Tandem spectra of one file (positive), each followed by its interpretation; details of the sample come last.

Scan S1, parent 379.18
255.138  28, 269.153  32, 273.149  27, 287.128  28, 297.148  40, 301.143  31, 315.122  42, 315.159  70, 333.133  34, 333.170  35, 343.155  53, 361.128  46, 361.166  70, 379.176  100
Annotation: Reads as calcium adduct ion (CaC16H34NO4Cl+). Confidence 0.55. It comes off at 336 s.

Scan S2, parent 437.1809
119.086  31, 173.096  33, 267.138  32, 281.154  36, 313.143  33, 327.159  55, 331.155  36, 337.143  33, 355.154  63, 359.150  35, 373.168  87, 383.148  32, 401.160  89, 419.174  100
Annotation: Fragments with one fitting formula: 119.086 C9H11+. It comes off at 323 s.

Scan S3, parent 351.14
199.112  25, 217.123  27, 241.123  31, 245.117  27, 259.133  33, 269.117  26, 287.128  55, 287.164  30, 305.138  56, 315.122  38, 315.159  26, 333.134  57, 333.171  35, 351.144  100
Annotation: Reads as calcium adduct ion (CaC18H28O2Cl+). Confidence 0.57. It comes off at 320 s.

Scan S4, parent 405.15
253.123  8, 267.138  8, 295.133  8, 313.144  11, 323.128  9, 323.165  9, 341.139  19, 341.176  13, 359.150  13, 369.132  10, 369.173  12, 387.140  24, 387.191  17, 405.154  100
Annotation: Not annotated. It comes off at 317 s.

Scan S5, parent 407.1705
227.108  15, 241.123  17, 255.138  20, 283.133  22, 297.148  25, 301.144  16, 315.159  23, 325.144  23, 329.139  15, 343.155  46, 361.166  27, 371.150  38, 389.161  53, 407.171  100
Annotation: No annotation. It comes off at 321 s.

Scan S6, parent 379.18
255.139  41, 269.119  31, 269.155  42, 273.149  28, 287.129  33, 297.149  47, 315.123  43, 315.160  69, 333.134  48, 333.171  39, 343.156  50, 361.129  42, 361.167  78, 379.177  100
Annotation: Reads as calcium adduct ion (CaC16H34NO4Cl+). Confidence 0.55. It comes off at 329 s.

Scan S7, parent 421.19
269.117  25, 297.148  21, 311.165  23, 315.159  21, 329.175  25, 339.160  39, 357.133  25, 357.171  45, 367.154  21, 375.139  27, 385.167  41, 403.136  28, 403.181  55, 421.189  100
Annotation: No annotation. It comes off at 337 s.

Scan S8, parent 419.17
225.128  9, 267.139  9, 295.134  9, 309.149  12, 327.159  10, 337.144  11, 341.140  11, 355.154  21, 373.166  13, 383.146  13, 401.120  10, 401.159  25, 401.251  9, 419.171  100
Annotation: No annotation. It comes off at 320 s.

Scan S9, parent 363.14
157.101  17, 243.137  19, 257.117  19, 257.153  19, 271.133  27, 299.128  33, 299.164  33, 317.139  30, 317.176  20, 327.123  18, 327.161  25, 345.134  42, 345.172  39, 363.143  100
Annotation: Unknown. It comes off at 324 s.

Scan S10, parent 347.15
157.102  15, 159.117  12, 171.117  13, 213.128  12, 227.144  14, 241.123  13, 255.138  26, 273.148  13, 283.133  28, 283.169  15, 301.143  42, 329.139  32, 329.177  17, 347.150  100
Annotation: Fragments with one fitting formula: 171.117 C13H15+, 159.117 C12H15+. It comes off at 325 s.

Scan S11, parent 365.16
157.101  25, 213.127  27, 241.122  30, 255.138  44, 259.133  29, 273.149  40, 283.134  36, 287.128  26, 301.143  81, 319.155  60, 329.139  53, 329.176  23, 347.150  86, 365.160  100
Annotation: No confident match or formula. It comes off at 316 s.

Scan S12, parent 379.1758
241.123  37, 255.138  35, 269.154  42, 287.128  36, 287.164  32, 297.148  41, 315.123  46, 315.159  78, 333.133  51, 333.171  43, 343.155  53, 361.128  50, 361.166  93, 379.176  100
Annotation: No annotation. It comes off at 323 s.

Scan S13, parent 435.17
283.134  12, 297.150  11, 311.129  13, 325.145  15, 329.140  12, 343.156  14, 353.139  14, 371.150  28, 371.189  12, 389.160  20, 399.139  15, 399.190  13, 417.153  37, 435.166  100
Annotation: Reads as calcium adduct ion (CaC18H34NO6Cl+). Confidence 0.57. It comes off at 313 s.

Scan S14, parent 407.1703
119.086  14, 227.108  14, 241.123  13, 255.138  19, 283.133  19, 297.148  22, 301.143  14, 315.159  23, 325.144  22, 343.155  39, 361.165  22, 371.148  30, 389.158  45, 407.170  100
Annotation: Fragments with one fitting formula: 119.086 C9H11+. It comes off at 333 s.

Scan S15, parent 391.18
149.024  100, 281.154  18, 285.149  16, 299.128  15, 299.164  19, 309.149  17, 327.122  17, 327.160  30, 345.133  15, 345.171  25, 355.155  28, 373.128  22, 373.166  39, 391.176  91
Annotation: No annotation. It comes off at 335 s.

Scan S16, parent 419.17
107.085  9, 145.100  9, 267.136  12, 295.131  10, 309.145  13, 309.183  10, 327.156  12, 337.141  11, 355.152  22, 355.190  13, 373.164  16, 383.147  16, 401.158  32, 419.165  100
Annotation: Not annotated. It comes off at 331 s.

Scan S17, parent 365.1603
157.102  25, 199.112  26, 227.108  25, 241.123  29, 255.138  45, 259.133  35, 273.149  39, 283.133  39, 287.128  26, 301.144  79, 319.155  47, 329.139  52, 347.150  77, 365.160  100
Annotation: Unknown. It comes off at 328 s.

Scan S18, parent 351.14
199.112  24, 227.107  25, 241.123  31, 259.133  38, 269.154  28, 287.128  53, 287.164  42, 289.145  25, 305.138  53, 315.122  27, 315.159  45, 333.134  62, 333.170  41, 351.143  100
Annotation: Reads as calcium adduct ion (CaC18H28O2Cl+). Confidence 0.51. It comes off at 338 s.

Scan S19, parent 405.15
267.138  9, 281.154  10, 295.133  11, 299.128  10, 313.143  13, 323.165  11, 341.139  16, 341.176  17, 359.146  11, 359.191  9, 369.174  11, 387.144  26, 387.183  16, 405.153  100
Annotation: Reads as metal adduct ion. Confidence 0.74. It comes off at 335 s.

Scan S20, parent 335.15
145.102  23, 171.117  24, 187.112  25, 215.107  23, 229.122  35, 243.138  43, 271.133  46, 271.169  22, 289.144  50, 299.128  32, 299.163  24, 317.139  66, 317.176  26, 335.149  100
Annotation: Fragments with one fitting formula: 171.117 C13H15+. It comes off at 329 s.

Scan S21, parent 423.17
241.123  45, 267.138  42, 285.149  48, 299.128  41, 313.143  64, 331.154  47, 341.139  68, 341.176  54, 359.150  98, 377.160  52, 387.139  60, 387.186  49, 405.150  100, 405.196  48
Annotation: Reads as metal adduct ion. Confidence 0.59. It comes off at 324 s.

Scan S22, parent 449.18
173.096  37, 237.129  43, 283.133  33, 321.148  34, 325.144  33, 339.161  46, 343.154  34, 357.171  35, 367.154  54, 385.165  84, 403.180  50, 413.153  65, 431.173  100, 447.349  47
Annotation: Not annotated. It comes off at 322 s.

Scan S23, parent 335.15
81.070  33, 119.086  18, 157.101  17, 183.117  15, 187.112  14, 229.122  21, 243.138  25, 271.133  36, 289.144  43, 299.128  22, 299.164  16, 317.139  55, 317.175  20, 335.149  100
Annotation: Fragments with one fitting formula: 119.086 C9H11+, 81.070 C6H9+. It comes off at 336 s.

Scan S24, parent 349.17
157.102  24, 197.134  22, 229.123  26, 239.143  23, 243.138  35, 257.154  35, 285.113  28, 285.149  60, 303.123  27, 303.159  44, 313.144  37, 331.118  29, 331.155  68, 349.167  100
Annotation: Unassigned. It comes off at 326 s.

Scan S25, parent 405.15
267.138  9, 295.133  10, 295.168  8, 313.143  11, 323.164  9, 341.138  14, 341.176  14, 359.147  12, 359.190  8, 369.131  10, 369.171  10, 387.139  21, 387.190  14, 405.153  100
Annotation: Reads as metal adduct ion. Confidence 0.74. It comes off at 328 s.

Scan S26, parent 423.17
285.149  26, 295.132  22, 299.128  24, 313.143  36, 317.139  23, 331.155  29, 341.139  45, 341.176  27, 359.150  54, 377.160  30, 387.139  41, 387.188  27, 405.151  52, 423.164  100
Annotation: Reads as metal adduct ion. Confidence 0.59. It comes off at 317 s.

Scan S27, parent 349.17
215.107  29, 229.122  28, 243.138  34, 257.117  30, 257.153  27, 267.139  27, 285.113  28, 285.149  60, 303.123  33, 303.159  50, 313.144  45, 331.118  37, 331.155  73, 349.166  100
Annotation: Unknown. It comes off at 320 s.

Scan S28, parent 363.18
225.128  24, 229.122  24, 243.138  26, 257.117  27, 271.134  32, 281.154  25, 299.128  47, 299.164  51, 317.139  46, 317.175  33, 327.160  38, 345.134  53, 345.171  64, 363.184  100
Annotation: No confident match or formula. It comes off at 333 s.

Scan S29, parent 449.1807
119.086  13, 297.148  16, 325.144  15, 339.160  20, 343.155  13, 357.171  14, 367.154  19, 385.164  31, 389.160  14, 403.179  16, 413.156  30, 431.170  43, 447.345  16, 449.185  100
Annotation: Fragments with one fitting formula: 119.086 C9H11+. It comes off at 330 s.

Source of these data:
Source given for the study: environmental samples
Instrument: Q Exactive
Method: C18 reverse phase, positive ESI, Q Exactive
Material: seawater dissolved organic matter
Extract: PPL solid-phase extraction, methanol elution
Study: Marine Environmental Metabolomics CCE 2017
